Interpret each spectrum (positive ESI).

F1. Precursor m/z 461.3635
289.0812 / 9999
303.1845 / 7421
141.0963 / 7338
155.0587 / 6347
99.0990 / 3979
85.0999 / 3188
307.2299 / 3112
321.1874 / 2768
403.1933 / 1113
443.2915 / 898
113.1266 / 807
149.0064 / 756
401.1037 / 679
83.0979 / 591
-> Ion formula probably C29H49O4+. Another ion of the same compound would help confirm this. Much of the strong signal is not assigned to this ion. Elutes at 29.9 min.

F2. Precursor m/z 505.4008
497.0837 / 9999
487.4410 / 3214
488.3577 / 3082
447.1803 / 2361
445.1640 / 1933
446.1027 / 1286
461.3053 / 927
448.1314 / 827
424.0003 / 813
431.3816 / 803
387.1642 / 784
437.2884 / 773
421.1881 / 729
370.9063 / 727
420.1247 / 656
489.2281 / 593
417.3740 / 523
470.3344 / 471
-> Ion formula probably C30H53N2O4+. A better scan would help confirm this. Elutes at 29.9 min.

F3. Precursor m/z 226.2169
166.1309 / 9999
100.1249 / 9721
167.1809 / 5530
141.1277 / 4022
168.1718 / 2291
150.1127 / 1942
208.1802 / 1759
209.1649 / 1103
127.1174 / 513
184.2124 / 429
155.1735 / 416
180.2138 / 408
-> Ion formula probably C14H28NO+. A better scan would help confirm this. Elutes at 30.0 min.

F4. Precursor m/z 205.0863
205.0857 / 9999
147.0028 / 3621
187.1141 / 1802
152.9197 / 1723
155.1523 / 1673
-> Ion formula probably C12H13O3+. Elutes at 30.0 min.

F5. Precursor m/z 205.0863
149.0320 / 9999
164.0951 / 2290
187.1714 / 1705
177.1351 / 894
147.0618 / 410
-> Ion formula probably C12H13O3+. A better scan would help confirm this. Much of the strong signal is not assigned to this ion. Elutes at 30.0 min.

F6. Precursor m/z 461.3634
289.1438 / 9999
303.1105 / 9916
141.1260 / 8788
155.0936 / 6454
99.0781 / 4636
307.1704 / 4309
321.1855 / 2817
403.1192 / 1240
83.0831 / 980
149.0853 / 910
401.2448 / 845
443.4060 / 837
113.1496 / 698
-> Ion formula probably C29H49O4+. Another ion of the same compound would help confirm this. Much of the strong signal is not assigned to this ion. Elutes at 30.1 min.

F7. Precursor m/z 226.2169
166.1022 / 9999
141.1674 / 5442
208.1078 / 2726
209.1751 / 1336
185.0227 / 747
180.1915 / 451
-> Ion formula probably C14H28NO+. A better scan would help confirm this. Elutes at 30.2 min.

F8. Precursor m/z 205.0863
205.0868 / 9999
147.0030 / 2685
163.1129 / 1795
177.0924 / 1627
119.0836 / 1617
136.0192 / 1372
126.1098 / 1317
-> Ion formula probably C12H13O3+. A better scan would help confirm this. Elutes at 30.2 min.

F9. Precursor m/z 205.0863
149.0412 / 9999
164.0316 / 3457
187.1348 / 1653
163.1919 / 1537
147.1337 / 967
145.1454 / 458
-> Ion formula C12H13O3+; adduct and structure open. A better scan would help confirm this. Much of the strong signal is not assigned to this ion. Elutes at 30.2 min.

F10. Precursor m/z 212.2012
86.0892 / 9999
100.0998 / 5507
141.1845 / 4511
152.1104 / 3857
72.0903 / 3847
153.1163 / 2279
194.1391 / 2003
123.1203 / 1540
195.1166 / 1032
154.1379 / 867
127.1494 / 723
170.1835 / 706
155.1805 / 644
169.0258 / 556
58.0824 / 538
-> Ion formula probably C13H26NO+. Much of the strong signal is not assigned to this ion. Elutes at 30.3 min.

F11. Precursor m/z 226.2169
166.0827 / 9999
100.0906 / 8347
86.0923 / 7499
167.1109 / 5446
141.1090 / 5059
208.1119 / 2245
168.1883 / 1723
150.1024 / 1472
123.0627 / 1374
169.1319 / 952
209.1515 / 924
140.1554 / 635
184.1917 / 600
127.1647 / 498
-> Ion formula probably C14H28NO+. A better scan would help confirm this. Much of the strong signal is not assigned to this ion. Elutes at 30.4 min.

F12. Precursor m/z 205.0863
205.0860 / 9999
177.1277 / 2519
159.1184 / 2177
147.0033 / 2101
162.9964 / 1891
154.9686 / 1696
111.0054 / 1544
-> Ion formula probably C12H13O3+. A better scan would help confirm this. Elutes at 30.4 min.

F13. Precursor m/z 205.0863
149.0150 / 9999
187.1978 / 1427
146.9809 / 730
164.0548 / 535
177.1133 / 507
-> Ion formula probably C12H13O3+. A better scan would help confirm this. Much of the strong signal is not assigned to this ion. Elutes at 30.4 min.

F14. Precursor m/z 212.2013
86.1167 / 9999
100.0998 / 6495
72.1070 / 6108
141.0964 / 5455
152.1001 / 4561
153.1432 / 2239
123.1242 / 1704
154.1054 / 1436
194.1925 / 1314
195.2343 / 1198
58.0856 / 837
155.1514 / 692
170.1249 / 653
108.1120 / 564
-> Ion formula probably C13H26NO+. Much of the strong signal is not assigned to this ion. Elutes at 30.4 min.

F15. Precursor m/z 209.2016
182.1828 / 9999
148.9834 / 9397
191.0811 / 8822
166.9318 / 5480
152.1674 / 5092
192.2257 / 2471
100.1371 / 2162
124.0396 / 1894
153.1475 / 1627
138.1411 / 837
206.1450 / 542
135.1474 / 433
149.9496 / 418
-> Likely siloxane background ion. A better scan would help confirm this. Elutes at 30.5 min.

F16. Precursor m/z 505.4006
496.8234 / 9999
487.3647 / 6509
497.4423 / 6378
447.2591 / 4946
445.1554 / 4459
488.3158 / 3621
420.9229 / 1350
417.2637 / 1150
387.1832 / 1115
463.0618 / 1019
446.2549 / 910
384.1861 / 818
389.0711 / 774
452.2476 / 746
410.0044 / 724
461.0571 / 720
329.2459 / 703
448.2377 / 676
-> Ion formula probably C30H53N2O4+. A better scan would help confirm this. Elutes at 30.5 min.

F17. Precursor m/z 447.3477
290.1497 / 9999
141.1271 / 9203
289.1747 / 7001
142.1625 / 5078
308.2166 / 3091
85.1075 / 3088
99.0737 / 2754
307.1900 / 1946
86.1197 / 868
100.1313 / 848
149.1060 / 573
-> Ion formula probably C28H47O4+. Elutes at 30.5 min.

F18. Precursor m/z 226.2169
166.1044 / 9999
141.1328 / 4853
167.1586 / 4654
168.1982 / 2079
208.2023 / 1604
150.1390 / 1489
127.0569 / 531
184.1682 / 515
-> Ion formula probably C14H28NO+. A better scan would help confirm this. Elutes at 30.6 min.

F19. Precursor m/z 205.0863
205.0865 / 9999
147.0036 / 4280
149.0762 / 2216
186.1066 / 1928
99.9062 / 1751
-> Ion formula probably C12H13O3+. Elutes at 30.6 min.

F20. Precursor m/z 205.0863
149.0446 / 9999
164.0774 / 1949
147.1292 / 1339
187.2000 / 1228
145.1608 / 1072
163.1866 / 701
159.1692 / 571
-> Likely siloxane background ion. Elutes at 30.6 min.

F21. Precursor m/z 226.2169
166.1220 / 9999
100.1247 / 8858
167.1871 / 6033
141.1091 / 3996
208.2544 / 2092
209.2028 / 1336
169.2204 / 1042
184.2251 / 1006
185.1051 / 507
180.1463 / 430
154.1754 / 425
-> Ion formula probably C14H28NO+. A better scan would help confirm this. Elutes at 30.7 min.

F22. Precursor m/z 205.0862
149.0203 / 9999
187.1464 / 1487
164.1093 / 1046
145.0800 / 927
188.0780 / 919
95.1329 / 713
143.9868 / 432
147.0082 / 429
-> Ion formula probably C12H13O3+. Much of the strong signal is not assigned to this ion. Elutes at 30.8 min.

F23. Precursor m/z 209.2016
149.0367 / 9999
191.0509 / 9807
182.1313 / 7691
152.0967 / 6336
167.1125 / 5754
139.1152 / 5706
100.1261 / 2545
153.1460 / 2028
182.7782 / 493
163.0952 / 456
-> Likely siloxane background ion. A better scan would help confirm this. Elutes at 30.9 min.

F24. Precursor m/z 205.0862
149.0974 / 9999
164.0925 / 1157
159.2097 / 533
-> Ion formula probably C12H13O3+. Elutes at 30.9 min.

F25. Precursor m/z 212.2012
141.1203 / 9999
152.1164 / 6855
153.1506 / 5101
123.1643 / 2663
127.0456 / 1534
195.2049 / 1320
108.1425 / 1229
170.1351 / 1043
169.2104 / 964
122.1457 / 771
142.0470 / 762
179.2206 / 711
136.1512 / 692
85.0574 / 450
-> Ion formula probably C13H26NO+. Elutes at 31.0 min.

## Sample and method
Sample origin: Homo sapiens
Mass spectrometer: LTQ Velos ETD
Study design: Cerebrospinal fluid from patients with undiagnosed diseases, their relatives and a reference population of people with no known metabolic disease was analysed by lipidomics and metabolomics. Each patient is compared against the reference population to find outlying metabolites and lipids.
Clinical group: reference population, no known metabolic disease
Method: LC-MS/MS lipidomics, positive mode
Material: cerebrospinal fluid
Data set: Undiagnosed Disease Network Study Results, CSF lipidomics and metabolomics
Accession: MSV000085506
